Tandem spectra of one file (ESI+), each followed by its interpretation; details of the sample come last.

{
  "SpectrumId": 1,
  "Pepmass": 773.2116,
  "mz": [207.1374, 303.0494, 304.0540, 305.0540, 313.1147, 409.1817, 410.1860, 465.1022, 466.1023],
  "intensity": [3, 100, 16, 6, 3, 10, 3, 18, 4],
  "annotation": ["", "C15H11O7+", "", "", "", "C28H25O3+", "", "C21H21O12+", ""]
}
Tentatively CC1OC(OCC2OC(Oc3cc(O)c4c(=O)c(OC5OC(CO)C(O)C(O)C5O)c(-c5ccc(O)c(O)c5)oc4c3)C(O)C(O)C2O)C(O)C(O)C1O or a related isomer (C33H40O21, [M+H]+). Confidence 0.53. tR 2.2 min.

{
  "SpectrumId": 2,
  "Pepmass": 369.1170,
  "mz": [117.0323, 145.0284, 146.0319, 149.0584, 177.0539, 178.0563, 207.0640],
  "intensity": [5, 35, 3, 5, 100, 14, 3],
  "annotation": ["", "C9H5O2+", "", "", "C10H9O3+", "", ""]
}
Tentatively 3-O-Feruloylquinic acid, COc1cc(C=CC(=O)OC2CC(O)(C(=O)O)CC(O)C2O)ccc1O (C17H20O9, [M+H]+). Confidence 0.68. tR 2.5 min.
Structure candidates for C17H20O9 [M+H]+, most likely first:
  3-O-Feruloylquinic acid, COc1cc(C=CC(=O)OC2CC(O)(C(=O)O)CC(O)C2O)ccc1O (0.68)
  COc1ccc(C=CC(=O)OC2CC(O)(C(=O)O)CC(O)C2O)cc1O (0.08)
  4-Feruloylquinic acid, COc1cc(C=CC(=O)OC2C(O)CC(O)(C(=O)O)CC2O)ccc1O (0.04)
  other (0.20)

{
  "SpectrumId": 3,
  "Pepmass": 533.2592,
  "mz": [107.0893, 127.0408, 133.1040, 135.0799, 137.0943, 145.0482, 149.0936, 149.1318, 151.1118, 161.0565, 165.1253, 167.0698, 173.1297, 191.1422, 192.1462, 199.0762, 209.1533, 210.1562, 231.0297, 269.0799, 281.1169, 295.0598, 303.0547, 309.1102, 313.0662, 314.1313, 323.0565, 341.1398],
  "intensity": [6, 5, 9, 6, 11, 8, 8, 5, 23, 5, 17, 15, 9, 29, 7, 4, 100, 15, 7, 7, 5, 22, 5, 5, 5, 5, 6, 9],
  "annotation": ["", "", "", "C9H11O+", "", "", "", "C11H17+", "C10H15O+", "", "", "C9H11O3+", "", "C13H19O+", "", "C13H11O2+", "C13H21O2+", "", "C12H7O5+", "C16H13O4+", "C18H17O3+", "", "C8H15O12+", "", "", "", "", ""]
}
Ion C25H41O12+, likely [M+H]+ of C25H40O12; structure open. This scan alone may not settle the call. Confidence 0.83. tR 2.6 min.

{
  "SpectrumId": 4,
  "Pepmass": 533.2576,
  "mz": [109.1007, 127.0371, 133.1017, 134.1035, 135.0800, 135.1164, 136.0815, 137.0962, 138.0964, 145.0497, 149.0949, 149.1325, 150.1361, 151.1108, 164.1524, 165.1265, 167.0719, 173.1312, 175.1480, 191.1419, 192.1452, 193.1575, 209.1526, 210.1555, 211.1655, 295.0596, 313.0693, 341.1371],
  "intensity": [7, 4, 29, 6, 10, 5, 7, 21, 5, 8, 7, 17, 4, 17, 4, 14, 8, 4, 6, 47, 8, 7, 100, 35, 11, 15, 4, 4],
  "annotation": ["C8H13+", "", "C10H13+", "", "C9H11O+", "C10H15+", "", "C9H13O+", "", "C6H9O4+", "", "C11H17+", "", "C10H15O+", "", "C11H17O+", "", "", "C13H19+", "C13H19O+", "", "C13H21O+", "C13H21O2+", "", "", "", "", ""]
}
Ion C25H41O12+, likely [M+H]+ of C25H40O12; structure open. Confidence 0.86. tR 2.7 min.

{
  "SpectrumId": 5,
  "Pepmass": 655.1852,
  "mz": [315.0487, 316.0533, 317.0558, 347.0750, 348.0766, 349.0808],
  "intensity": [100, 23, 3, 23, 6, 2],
  "annotation": ["C16H11O7+", "", "", "C17H15O8+", "", ""]
}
Composition C29H35O17+; not identified further. Confidence 1.00. tR 2.9 min.

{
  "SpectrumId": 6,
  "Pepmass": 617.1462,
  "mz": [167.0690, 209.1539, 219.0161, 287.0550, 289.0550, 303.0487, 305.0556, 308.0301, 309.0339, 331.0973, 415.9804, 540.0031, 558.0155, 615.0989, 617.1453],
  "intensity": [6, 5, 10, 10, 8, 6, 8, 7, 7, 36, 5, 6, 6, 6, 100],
  "annotation": ["", "C13H21O2+", "", "C15H11O6+", "C11H13O9+", "", "", "", "", "C21H15O4+", "", "", "", "", "C27H30NaO15+ (precursor)"]
}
Likely kaempferol-3-O-rutinoside, CC1OC(OCC2OC(Oc3c(-c4ccc(O)cc4)oc4cc(O)cc(O)c4c3=O)C(O)C(O)C2O)C(O)C(O)C1O or a close isomer (C27H30O15, [M+Na]+). Confidence 0.75. tR 3.0 min.
Structure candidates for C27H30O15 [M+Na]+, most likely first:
  kaempferol-3-O-rutinoside, CC1OC(OCC2OC(Oc3c(-c4ccc(O)cc4)oc4cc(O)cc(O)c4c3=O)C(O)C(O)C2O)C(O)C(O)C1O (0.34)
  Veronicastroside, CC1OC(OC2C(Oc3cc(O)c4c(=O)cc(-c5ccc(O)c(O)c5)oc4c3)OC(CO)C(O)C2O)C(O)C(O)C1O (0.07)
  Kaempferol-7-O-neohesperidoside, CC1OC(OC2C(Oc3c(-c4ccc(O)cc4)oc4cc(O)cc(O)c4c3=O)OC(CO)C(O)C2O)C(O)C(O)C1O (0.06)
  CC1OC(OC2C(Oc3c(-c4ccc(O)c(O)c4)oc4cccc(O)c4c3=O)OC(CO)C(O)C2O)C(O)C(O)C1O (0.04)
  other (0.49)

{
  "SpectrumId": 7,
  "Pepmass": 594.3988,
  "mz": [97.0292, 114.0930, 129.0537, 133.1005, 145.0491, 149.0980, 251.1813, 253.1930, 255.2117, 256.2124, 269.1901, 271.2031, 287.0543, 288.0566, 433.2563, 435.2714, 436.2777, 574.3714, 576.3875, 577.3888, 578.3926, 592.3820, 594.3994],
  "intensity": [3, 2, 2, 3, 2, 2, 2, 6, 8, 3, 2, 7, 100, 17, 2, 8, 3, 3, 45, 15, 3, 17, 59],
  "annotation": ["", "", "", "", "", "", "", "", "C19H27+", "", "", "", "C15H11O6+", "", "", "C25H39O6+", "", "", "C33H54NO7+ (H2O lost)", "", "", "", "C33H56NO8+ (precursor)"]
}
Tentative composition C33H56NO8+. Confidence 0.85. tR 3.1 min.

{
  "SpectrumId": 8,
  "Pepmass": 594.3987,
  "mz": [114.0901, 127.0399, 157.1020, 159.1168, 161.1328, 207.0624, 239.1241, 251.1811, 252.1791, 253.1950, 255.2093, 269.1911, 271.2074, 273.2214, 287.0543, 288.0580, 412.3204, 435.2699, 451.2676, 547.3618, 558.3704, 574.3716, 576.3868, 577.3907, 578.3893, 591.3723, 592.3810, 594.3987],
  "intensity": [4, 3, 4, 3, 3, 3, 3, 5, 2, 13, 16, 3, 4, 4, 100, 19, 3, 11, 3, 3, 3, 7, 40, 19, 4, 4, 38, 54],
  "annotation": ["", "", "", "", "", "", "", "", "", "C19H25+", "C19H27+", "", "", "C19H29O+", "C15H11O6+", "", "", "", "", "", "", "", "C33H54NO7+ (H2O lost)", "", "", "", "", "C33H56NO8+ (precursor)"]
}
Tentative composition C33H56NO8+. Likely class: Steroids and steroid derivatives. Confidence 0.85. tR 3.1 min.

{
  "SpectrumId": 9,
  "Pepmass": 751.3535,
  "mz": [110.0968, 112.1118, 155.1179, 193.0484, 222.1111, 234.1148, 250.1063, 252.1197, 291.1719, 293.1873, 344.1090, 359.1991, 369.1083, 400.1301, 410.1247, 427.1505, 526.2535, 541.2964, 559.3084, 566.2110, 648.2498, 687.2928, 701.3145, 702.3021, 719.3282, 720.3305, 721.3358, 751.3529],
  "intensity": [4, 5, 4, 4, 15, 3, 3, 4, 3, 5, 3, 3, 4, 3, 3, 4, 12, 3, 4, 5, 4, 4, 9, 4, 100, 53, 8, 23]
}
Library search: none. No confident formula. Losses from the precursor: CH4O to 719.3282. Low-mass fragments fit 112.1118 C7H14N+. tR 3.1 min.

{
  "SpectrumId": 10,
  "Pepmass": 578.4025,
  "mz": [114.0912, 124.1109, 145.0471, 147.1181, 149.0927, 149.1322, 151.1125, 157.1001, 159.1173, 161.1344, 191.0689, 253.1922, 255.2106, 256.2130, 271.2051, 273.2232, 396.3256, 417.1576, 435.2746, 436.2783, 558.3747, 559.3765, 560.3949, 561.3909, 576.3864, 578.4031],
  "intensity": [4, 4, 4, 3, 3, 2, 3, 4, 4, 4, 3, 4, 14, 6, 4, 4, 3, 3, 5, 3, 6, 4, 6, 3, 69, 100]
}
Composition C33H56NO7+; not identified further. tR 3.2 min.

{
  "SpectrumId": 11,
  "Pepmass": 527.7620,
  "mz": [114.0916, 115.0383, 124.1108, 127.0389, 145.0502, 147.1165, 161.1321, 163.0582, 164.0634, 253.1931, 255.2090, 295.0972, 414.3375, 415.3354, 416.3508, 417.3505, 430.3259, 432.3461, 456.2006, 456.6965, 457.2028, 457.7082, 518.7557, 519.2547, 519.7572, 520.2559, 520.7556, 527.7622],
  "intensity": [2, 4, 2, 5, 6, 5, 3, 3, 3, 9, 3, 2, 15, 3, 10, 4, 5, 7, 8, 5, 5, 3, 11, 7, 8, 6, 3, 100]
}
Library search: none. No confident formula. Low-mass fragments fit 161.1321 C12H17+, 147.1165 C11H15+, 115.0383 C5H7O3+, 114.0916 C6H12NO+. tR 3.2 min.

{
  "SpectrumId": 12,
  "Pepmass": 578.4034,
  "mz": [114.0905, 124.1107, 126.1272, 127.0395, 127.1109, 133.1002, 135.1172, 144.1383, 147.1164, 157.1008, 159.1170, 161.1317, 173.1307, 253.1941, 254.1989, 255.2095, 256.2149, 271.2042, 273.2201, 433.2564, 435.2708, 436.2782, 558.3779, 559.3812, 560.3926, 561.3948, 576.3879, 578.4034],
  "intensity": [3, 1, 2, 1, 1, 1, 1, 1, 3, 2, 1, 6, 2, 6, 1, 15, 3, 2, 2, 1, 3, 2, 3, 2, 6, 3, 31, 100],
  "annotation": ["C6H12NO+", "", "C8H16N+", "", "", "C10H13+", "", "", "C11H15+", "C12H13+", "C12H15+", "C12H17+", "", "C19H25+", "", "C19H27+", "", "C19H27O+", "C19H29O+", "", "", "", "", "", "C33H54NO6+ (H2O lost)", "", "", "C33H56NO7+ (precursor)"]
}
Ion C33H56NO7+, likely [M+H]+ of C33H55NO7; structure open. Confidence 0.88. tR 3.2 min.
Structure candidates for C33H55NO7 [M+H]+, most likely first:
  CC1CCC2(NC1)OC1CC3C4CCC5CC(OC6OC(CO)C(O)C(O)C6O)CCC5(C)C4CCC3(C)C1C2C (0.47)
  Capsicastrine, CC1CCC(C(C)C2C(O)CC3C4CC=C5CC(OC6OC(CO)C(O)C(O)C6O)CCC5(C)C4CCC32C)NC1 (0.19)
  other (0.34)

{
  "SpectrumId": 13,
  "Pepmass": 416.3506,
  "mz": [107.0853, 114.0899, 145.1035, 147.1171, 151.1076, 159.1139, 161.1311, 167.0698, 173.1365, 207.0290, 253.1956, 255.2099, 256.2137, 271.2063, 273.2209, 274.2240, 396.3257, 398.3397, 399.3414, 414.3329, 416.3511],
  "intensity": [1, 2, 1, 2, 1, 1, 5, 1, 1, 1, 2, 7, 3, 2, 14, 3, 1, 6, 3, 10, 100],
  "annotation": ["C8H11+", "", "", "C11H15+", "", "", "", "", "", "", "", "C19H27+", "", "C19H27O+", "C19H29O+", "", "", "C27H44NO+ (H2O lost)", "", "", "C27H46NO2+ (precursor)"]
}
Tentatively Tomatidine, CC1CCC2(NC1)OC1CC3C4CCC5CC(O)CCC5(C)C4CCC3(C)C1C2C or a related isomer (C27H45NO2, [M+H]+). This scan alone may not settle the call. Confidence 0.52. tR 3.2 min.
Structure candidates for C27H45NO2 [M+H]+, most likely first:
  Tomatidine, CC1CCC2(NC1)OC1CC3C4CCC5CC(O)CCC5(C)C4CCC3(C)C1C2C (0.30)
  CC1=C(CCC(C)CN)OC2CC3C4CCC5CC(O)CCC5(C)C4CCC3(C)C12 (0.04)
  other (0.66)

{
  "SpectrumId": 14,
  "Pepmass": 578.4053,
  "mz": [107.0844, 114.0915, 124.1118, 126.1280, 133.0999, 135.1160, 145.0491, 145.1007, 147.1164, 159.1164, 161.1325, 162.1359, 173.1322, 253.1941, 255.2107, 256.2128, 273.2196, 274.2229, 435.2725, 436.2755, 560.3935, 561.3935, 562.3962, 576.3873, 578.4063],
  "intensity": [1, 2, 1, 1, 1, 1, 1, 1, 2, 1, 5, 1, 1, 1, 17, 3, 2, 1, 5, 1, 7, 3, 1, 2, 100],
  "annotation": ["", "C6H12NO+", "", "C8H16N+", "", "", "", "C11H13+", "C11H15+", "C12H15+", "C12H17+", "", "", "", "C19H27+", "", "C19H29O+", "", "C25H39O6+", "", "C33H54NO6+ (H2O lost)", "", "", "", "C33H56NO7+ (precursor)"]
}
Likely CC1CCC2(NC1)OC1CC3C4CCC5CC(OC6OC(CO)C(O)C(O)C6O)CCC5(C)C4CCC3(C)C1C2C or a close isomer (C33H55NO7, [M+H]+). Likely class: Steroids and steroid derivatives. Confidence 0.71. tR 3.2 min.
Structure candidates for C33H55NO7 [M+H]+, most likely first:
  CC1CCC2(NC1)OC1CC3C4CCC5CC(OC6OC(CO)C(O)C(O)C6O)CCC5(C)C4CCC3(C)C1C2C (0.71)
  other (0.29)

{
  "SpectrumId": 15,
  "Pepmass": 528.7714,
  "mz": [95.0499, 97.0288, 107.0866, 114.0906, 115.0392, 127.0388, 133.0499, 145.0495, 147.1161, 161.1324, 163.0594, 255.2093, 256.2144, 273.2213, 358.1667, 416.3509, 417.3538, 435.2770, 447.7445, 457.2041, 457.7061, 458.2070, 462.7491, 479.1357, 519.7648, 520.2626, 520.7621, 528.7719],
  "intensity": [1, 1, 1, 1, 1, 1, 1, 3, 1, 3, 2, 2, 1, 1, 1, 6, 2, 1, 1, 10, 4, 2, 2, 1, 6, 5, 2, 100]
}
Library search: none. No confident formula. Low-mass fragments fit 161.1324 C12H17+, 147.1161 C11H15+, 115.0392 C5H7O3+, 97.0288 C5H5O2+, 95.0499 C6H7O+. tR 3.2 min.

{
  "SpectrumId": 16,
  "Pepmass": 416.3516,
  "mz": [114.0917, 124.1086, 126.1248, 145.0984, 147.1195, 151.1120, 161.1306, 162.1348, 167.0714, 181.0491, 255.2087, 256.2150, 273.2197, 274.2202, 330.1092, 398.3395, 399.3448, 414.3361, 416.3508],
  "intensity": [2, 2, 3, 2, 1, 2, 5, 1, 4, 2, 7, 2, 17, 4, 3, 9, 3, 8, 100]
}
Composition C27H46NO2+; not identified further. This scan alone may not settle the call. tR 3.2 min.

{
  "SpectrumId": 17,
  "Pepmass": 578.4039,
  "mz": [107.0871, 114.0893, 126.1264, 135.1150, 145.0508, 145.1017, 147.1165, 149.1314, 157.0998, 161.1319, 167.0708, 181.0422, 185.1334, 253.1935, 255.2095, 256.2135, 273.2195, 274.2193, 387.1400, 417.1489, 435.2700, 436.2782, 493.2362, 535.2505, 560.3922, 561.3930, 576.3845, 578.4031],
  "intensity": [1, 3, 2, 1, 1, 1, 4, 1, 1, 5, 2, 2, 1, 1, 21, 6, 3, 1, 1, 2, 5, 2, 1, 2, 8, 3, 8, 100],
  "annotation": ["", "", "", "", "", "C11H13+", "C11H15+", "C11H17+", "", "C12H17+", "C9H11O3+", "", "C14H17+", "C19H25+", "C19H27+", "", "", "", "", "", "", "", "", "", "C33H54NO6+ (H2O lost)", "", "", "C33H56NO7+ (precursor)"]
}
Tentatively CC1CCC2(NC1)OC1CC3C4CCC5CC(OC6OC(CO)C(O)C(O)C6O)CCC5(C)C4CCC3(C)C1C2C or a related isomer (C33H55NO7, [M+H]+). This scan alone may not settle the call. Confidence 0.51. tR 3.3 min.
Structure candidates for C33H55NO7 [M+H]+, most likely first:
  CC1CCC2(NC1)OC1CC3C4CCC5CC(OC6OC(CO)C(O)C(O)C6O)CCC5(C)C4CCC3(C)C1C2C (0.51)
  other (0.49)

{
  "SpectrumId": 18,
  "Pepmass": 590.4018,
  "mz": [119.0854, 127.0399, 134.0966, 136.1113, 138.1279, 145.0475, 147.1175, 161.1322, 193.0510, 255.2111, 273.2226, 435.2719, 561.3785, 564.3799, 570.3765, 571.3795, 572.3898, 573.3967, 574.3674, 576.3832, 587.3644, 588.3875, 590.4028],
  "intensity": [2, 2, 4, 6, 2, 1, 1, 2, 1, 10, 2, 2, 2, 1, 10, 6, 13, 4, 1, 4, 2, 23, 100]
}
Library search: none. Ranked ion formulas (unconfirmed): C32H57NNaO7+ (score 0.51, explains 85%). The first would be C32H57NO7 as [M+Na]+. Assuming C32H57NNaO7+: main product ions: 576.3832 C31H55NNaO7+, 572.3898 C32H55NNaO6+, 561.3785 C31H54NaO7+, 273.2226 C19H29O+, 255.2111 C19H27+, 161.1322 C12H17+, 147.1175 C11H15+, 145.0475 C4H10NaO4+, 138.1279 C9H16N+, 136.1113 C9H14N+, 134.0966 C9H12N+, 119.0854 C9H11+. Losses from the precursor: H2O to 572.3898. tR 3.3 min.

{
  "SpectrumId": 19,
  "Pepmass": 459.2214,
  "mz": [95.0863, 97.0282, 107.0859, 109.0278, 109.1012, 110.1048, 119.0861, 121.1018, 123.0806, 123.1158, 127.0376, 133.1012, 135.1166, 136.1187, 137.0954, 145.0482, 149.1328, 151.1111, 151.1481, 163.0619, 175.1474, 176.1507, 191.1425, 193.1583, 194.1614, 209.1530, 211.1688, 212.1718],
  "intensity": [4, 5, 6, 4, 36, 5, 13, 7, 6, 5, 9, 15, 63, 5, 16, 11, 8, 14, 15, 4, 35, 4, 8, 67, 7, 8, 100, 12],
  "annotation": ["C7H11+", "C5H5O2+", "C8H11+", "C6H5O2+", "C8H13+", "", "C9H11+", "C9H13+", "C8H11O+", "C9H15+", "", "C10H13+", "C10H15+", "", "C9H13O+", "", "C11H17+", "C10H15O+", "C11H19+", "", "C13H19+", "", "C13H19O+", "C13H21O+", "", "C13H21O2+", "C13H23O2+", ""]
}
Tentatively CC1=CC(=O)CC(C)(C)C1CCC(C)OC1OC(COC(=O)CC(=O)O)C(O)C(O)C1O or a related isomer (C22H34O10, [M+H]+). Likely class: Fatty Acyls. Confidence 0.67. tR 3.3 min.
Structure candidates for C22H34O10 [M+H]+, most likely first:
  CC1=CC(=O)CC(C)(C)C1CCC(C)OC1OC(COC(=O)CC(=O)O)C(O)C(O)C1O (0.67)
  other (0.33)

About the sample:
Sample origin: Solanum lycopersicum
Acquired on: maXis
Study design: Untargeted LC-MS/MS metabolomics of dissected aerial tissues (leaf, stem, flower, fruit, petiole) of tomato, pepper and Bluewitch nightshade plants, to map metabolite distribution across plant parts for 3D imaging. Tissue types are compared within each species.
This injection: method: maXis QTOF, C18, positive mode; material: petiole
Project: 3D Nightshade MaXis
Keywords: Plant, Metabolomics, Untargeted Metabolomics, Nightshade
